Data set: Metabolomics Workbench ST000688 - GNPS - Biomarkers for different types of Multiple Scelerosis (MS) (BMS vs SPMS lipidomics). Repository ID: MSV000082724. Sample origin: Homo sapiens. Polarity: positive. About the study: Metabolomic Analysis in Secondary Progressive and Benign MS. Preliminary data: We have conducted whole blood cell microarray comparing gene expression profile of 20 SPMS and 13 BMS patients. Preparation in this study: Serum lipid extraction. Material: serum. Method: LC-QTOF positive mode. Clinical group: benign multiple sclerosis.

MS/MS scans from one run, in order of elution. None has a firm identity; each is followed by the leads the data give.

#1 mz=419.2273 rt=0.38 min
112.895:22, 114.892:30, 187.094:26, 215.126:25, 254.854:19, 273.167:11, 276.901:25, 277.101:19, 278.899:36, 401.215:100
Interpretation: Best ion formula, uncertain: C20H35O9+. Another ion of the same compound would help confirm this.

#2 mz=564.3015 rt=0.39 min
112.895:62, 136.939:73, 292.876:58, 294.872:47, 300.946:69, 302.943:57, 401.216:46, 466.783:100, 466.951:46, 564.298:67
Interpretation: Formula: undetermined. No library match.

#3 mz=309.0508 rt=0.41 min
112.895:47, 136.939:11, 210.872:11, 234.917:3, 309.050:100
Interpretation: Likely inorganic or metal-containing ion.

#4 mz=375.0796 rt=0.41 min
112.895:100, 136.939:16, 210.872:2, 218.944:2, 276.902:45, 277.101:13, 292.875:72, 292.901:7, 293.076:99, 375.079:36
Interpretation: Likely inorganic or metal-containing ion.

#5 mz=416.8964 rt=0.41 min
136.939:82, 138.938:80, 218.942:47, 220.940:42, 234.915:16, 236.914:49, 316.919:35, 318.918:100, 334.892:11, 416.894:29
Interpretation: Likely inorganic or metal-containing ion.

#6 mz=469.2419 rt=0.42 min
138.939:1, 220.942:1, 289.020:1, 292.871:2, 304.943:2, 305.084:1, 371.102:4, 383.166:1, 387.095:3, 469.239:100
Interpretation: Best ion formula, uncertain: C22H38NaO9+. Another ion of the same compound would help confirm this.

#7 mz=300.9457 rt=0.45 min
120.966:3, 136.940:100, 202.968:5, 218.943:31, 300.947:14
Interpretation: Likely inorganic or metal-containing ion.

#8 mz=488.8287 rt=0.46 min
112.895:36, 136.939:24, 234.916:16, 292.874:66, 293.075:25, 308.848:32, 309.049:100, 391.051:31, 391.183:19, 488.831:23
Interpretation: Likely inorganic or metal-containing ion. A better scan would help confirm this.
